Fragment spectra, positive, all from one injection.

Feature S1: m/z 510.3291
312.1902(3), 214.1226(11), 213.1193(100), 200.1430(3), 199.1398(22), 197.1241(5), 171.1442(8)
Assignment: Likely CC(C)C(N)C(=O)NC(C(=O)NC(C(=O)N1CCCC1C(=O)N1CCCC1C(=O)O)C(C)C)C(C)C or a close isomer (C25H43N5O6, [M+H]+). Elutes at 138 s.
Ranked candidates for C25H43N5O6 [M+H]+: CC(C)C(N)C(=O)NC(C(=O)NC(C(=O)N1CCCC1C(=O)N1CCCC1C(=O)O)C(C)C)C(C)C: 78%; none of these: 22%
Peak assignments: 197.1241 C5H17N4O4+; 213.1193 C5H17N4O5+

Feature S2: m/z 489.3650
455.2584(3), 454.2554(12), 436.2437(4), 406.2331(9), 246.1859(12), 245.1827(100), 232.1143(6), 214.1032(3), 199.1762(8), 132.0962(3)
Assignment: Ion formula probably C24H49N4O6+. Some main peaks are unassigned, so the spectrum may be mixed. Elutes at 149 s.

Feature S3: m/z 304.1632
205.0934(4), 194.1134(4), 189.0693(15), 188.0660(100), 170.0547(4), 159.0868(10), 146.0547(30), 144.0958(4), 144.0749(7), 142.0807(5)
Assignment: Ion formula probably C16H22N3O3+. Some main peaks are unassigned, so the spectrum may be mixed. Elutes at 180 s.

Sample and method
Organism: Aspergillus terreus
MS platform: impact II
Run details: strain: NIH2624; method: impact II; medium: YPD
Data set: Aspergillus terreus NIH2624 in different media
MassIVE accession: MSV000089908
